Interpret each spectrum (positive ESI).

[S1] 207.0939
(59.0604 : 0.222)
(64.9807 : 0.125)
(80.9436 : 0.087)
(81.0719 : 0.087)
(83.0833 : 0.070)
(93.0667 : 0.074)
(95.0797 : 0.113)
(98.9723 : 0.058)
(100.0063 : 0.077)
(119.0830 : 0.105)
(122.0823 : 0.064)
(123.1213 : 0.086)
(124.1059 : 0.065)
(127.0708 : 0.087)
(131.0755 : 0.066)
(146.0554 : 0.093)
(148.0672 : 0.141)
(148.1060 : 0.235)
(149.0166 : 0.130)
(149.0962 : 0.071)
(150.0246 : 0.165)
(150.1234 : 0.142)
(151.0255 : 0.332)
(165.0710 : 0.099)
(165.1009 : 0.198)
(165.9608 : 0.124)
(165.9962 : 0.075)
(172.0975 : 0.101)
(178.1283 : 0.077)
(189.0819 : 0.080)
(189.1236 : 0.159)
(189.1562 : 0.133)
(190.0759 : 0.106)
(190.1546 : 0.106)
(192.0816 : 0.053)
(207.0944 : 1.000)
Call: No confident match or formula. RT 0.1 min.

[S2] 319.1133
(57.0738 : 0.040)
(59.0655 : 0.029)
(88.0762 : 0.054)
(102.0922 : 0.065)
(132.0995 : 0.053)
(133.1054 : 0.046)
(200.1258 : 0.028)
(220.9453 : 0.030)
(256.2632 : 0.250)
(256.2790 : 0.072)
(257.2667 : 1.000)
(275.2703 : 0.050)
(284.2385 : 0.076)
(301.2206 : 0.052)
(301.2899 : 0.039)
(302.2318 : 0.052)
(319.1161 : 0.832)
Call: Small ions: 102.0922 C5H12NO+, 88.0762 C4H10NO+. RT 0.9 min.

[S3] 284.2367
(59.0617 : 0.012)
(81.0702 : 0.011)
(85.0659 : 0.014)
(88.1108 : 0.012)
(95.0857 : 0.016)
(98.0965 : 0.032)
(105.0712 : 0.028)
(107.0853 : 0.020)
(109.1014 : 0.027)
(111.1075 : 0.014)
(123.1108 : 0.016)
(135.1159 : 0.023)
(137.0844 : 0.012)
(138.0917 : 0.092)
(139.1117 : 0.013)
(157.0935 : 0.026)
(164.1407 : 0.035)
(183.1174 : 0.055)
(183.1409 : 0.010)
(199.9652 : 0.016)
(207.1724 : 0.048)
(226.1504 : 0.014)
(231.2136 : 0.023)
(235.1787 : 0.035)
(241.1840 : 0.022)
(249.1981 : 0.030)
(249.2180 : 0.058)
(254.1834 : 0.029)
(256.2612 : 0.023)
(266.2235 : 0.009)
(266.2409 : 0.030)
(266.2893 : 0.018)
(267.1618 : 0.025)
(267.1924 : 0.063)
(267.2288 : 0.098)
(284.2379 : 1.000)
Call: Small ions: 109.1014 C8H13+, 107.0853 C8H11+, 98.0965 C6H12N+, 95.0857 C7H11+, 81.0702 C6H9+. RT 1.0 min.

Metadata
Organism or sample type: Mus musculus
Study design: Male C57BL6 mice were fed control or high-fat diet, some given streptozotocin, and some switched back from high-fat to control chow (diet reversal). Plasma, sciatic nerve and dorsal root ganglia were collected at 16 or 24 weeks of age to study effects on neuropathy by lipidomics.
Run details: material: sciatic nerve; time: 24 weeks of age; strain: C57BL/6; treatment: high-fat diet, diet reversed to control
Project: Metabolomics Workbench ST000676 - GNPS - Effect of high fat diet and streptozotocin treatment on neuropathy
